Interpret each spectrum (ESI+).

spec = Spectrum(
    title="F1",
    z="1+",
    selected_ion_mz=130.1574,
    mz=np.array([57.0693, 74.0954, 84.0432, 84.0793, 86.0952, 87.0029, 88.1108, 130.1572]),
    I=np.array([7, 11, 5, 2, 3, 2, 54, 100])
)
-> Precursor loses C3H6 to 88.1108, C4H8 to 74.0954. Fragments with one fitting formula: 57.0693 C4H9+. RT = 5.4 min

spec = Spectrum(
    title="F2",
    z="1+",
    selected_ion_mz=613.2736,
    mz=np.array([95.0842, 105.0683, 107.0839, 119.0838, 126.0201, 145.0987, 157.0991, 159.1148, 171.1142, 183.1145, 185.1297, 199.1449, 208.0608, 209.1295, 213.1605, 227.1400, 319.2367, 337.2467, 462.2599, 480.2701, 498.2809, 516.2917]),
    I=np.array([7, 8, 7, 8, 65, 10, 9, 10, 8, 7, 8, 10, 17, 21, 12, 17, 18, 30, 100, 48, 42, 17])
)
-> C26H47N2O10S2+; most likely C26H43NO10S2 as [M+NH4]+. No structure assigned. What was isolated is the M+2 isotope of that ion. Estimated probability 0.74. RT = 5.4 min

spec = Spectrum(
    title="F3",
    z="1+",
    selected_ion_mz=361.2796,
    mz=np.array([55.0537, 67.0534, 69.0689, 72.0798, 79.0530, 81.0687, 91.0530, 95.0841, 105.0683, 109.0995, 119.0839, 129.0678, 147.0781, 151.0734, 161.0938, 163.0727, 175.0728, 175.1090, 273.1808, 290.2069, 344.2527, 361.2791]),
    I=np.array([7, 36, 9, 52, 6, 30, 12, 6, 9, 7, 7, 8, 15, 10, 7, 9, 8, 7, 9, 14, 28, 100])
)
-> Precursor loses NH3 to 344.2527. Fragments with one fitting formula: 55.0537 C4H7+. RT = 5.5 min

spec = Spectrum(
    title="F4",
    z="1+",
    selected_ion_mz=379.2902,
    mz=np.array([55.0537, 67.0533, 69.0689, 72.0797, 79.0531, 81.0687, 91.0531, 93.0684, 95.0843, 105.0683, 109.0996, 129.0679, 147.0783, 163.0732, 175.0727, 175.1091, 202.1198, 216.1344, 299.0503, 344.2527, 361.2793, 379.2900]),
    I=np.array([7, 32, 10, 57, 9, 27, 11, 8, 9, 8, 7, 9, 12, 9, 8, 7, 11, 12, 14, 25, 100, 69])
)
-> Precursor loses H2O to 361.2793, H2O + NH3 to 344.2527. Fragments with one fitting formula: 55.0537 C4H7+. RT = 5.5 min

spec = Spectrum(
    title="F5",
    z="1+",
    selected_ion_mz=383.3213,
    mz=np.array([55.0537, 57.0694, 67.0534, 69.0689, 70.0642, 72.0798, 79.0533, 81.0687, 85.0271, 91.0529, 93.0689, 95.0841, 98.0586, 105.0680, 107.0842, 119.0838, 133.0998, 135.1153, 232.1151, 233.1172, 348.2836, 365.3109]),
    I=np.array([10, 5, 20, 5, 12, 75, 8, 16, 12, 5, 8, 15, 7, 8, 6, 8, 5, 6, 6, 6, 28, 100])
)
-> Precursor loses H2O to 365.3109, H2O + NH3 to 348.2836. Fragments with one fitting formula: 57.0694 C4H9+, 55.0537 C4H7+. RT = 5.5 min

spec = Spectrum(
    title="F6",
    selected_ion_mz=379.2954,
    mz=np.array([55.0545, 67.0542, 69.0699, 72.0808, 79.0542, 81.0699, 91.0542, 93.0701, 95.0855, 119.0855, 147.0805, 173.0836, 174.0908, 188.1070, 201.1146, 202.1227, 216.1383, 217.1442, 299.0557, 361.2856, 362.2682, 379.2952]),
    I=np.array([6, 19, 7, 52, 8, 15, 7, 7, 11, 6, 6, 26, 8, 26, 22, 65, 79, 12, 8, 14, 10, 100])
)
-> Best ion formula, uncertain: C22H39N2O3+. A better scan would help confirm this. Estimated probability 0.76. RT = 5.4 min.
Peak formulas, by exact mass: 55.0545: C4H7+ | 67.0542: C5H7+ | 69.0699: C5H9+ | 72.0808: C4H10N+ | 79.0542: C6H7+ | 81.0699: C6H9+ | 91.0542: C7H7+ | 93.0701: C7H9+ | 95.0855: C7H11+ | 119.0855: C9H11+ | 147.0805: C10H11O+ | 173.0836: C11H11NO+• | 174.0908: C11H12NO+ | 188.1070: C12H14NO+ | 201.1146: C13H15NO+• | 202.1227: C13H16NO+ | 361.2856: C22H37N2O2+ (loss of H2O) | 362.2682: C22H36NO3+ (loss of NH3) | 379.2952: C22H39N2O3+ (precursor)

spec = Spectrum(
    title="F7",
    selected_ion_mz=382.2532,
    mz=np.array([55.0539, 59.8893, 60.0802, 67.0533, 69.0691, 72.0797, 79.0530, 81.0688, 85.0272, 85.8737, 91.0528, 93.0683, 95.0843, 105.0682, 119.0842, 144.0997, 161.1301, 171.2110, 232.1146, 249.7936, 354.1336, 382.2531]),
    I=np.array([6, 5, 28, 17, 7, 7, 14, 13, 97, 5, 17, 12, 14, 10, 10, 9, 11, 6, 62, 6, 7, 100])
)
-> Fragments with one fitting formula: 171.2110 C12H27+, 55.0539 C4H7+. RT = 5.5 min

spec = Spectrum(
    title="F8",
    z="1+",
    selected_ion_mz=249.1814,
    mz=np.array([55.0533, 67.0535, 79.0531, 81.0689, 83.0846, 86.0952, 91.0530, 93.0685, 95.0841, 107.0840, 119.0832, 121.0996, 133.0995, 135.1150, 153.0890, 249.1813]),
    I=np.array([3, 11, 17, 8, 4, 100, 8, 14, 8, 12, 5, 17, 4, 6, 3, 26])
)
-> Best ion formula, uncertain: C11H25N2O4+. The call may need more than this one scan. RT = 5.5 min

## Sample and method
Source: Mus musculus
Acquired on: Q Exactive
Run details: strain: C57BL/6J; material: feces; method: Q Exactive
Data set: Hyperglycemic Gut Antibiotic Resilience
Tags: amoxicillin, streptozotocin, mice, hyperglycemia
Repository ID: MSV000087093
